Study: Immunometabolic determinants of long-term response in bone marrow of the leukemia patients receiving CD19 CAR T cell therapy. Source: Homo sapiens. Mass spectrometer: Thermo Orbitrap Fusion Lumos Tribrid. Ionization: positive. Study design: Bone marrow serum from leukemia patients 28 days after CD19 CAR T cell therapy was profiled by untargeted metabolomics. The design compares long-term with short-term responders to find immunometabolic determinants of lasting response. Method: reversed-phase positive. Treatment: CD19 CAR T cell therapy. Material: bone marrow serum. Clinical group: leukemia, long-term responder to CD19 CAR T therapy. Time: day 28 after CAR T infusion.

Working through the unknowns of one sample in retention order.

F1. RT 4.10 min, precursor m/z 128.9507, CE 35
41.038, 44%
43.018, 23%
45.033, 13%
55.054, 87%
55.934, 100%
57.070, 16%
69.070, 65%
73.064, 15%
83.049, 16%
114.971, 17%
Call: Tentative composition C2H3Cl2O2+. This spectrum alone may not be enough to confirm it. Much of the strong signal is not assigned to this ion.

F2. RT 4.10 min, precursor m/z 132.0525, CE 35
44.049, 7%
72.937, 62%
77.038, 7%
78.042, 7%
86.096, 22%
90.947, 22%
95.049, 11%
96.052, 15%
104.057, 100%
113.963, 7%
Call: Losses from the precursor: CO to 104.057. Low-mass fragments fit 95.049 C6H7O+. No confident formula. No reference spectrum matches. The spectrum may be mixed.

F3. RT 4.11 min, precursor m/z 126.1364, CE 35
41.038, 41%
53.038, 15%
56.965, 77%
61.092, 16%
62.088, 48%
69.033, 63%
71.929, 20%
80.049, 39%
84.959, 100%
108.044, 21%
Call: No confident formula. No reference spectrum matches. The spectrum may be mixed.

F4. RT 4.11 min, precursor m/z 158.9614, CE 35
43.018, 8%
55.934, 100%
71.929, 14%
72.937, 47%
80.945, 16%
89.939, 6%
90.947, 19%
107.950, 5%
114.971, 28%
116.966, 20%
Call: Reads as inorganic or metal-containing ion. (p = 0.80)

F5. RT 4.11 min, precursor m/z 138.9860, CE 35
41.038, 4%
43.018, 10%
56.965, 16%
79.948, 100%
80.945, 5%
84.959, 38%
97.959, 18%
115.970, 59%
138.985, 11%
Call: Reads as inorganic or metal-containing ion. (p = 0.80)

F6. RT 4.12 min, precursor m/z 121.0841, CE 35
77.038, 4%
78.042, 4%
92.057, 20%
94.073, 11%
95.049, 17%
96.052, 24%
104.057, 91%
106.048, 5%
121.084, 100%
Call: Ion formula C8H10N+; adduct and structure open. What was isolated is the M+1 isotope of that ion.

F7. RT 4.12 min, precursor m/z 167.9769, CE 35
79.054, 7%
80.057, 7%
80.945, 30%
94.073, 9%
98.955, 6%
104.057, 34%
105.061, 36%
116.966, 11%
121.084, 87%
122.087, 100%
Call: Reads as inorganic or metal-containing ion. This scan alone may not settle the call. (p = 0.78) The spectrum may be mixed.

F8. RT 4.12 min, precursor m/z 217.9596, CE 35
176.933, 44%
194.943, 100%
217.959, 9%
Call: Reads as salt cluster ion (C4H7NO3NaK2+). (p = 0.97)

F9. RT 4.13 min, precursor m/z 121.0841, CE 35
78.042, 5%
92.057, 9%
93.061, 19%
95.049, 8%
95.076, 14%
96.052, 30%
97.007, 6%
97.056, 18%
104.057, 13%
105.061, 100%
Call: Losses from the precursor: NH3 to 104.057. No confident formula. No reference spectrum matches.

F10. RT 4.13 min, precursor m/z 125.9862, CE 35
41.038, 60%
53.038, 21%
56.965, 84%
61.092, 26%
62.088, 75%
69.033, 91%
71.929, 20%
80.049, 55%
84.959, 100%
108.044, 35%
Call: Reads as calcium adduct ion (CaC3H4NO2+). (p = 0.60) The spectrum may be mixed.

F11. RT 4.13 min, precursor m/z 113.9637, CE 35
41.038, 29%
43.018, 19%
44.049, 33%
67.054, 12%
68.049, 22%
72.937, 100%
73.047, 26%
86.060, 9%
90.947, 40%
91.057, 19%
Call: No confident formula. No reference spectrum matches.

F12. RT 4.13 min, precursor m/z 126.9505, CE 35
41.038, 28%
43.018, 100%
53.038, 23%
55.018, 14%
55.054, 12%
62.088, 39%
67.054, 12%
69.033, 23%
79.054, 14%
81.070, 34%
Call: No confident formula. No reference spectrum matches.

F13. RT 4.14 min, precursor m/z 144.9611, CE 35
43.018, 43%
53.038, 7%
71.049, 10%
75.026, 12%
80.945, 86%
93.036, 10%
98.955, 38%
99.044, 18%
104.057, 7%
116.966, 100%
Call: Losses from the precursor: CO to 116.966, CH2O2 to 98.955, CH2O2 + H2O to 80.945. No confident formula. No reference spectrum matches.

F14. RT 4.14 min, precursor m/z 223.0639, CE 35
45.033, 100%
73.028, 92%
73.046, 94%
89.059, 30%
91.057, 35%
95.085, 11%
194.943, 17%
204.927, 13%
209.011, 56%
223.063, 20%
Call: Low-mass fragments fit 95.085 C7H11+, 89.059 C4H9O2+, 73.028 C3H5O2+, 45.033 C2H5O+. No confident formula. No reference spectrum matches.

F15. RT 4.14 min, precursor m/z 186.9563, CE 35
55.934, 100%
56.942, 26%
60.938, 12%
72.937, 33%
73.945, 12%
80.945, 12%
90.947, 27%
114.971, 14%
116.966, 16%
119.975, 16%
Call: Reads as inorganic or metal-containing ion. (p = 0.80)
